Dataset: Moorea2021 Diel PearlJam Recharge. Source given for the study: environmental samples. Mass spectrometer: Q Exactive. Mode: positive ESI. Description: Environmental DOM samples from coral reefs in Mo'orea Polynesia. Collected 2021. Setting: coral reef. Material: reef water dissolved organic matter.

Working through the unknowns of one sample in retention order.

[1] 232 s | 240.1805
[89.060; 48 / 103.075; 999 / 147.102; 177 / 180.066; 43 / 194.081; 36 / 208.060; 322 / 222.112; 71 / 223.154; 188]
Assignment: Neutral losses: NH3 to 223.154. Likely Tetraglyme, COCCOCCOCCOCCOC (C10H22O5, [M+NH4]+). A better scan would help confirm this. (p = 0.85).
Ranked candidates for C10H22O5 [M+NH4]+: Tetraglyme, COCCOCCOCCOCCOC 0.85; something else 0.15

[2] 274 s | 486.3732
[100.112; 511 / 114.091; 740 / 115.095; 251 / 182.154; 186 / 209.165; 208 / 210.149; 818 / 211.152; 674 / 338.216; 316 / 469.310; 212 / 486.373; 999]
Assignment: Tentative composition C25H49N4O5+. The selected precursor is its M+1 isotope peak.

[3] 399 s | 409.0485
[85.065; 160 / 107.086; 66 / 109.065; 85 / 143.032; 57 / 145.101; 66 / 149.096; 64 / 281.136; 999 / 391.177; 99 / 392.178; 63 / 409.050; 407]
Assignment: Low-mass fragments fit 149.096 C10H13O+, 145.101 C11H13+, 109.065 C7H9O+, 107.086 C8H11+, 85.065 C5H9O+. Formula: undetermined. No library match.

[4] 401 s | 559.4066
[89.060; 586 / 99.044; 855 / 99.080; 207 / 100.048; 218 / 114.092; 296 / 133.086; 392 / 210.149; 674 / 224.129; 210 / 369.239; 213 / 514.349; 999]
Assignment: Neutral losses: C2H7N to 514.349. Low-mass fragments fit 133.086 C6H13O3+, 114.092 C6H12NO+, 99.080 C6H11O+, 99.044 C5H7O2+, 89.060 C4H9O2+. Commonly read as 133.086 (polyethylene glycol unit), 89.060 (polyethylene glycol unit), though other structures fit. Formula candidates: C28H55N4O7+ 0.22. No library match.

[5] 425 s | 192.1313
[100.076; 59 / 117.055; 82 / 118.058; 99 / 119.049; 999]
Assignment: Composition C9H19O4+; not identified further. The selected precursor is its M+1 isotope peak.

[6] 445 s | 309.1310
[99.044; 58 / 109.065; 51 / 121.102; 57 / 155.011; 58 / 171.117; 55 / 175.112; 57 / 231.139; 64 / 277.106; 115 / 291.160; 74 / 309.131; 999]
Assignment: Neutral losses: CH4O to 277.106. Main product ions: 121.102 C9H13+, 99.044 C5H7O2+. Tentative composition C14H22NaO6+. (p = 0.57).
Ranked candidates for C14H22O6 [M+Na]+: (6-acetyloxy-3,6-dimethyl-2,7-dioxooctan-3-yl) acetate, CC(=O)OC(C)(CCC(C)(OC(C)=O)C(C)=O)C(C)=O 0.10; something else 0.90

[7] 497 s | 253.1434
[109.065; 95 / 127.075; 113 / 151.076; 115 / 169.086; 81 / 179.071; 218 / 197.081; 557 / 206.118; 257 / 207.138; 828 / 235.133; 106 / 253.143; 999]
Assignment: Neutral losses: H2O to 235.133, CH2O2 to 207.138, C4H8 to 197.081. Peaks explained: 207.138 C13H19O2+, 197.081 C10H13O4+. Likely formula C14H20O4 ([M+H]+, ion C14H21O4+). (p = 0.90)

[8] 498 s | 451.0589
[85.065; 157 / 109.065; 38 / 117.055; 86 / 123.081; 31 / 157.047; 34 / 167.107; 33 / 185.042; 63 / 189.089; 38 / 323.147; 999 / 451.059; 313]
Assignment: Low-mass fragments fit 117.055 C5H9O3+, 85.065 C5H9O+. Formula: undetermined. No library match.
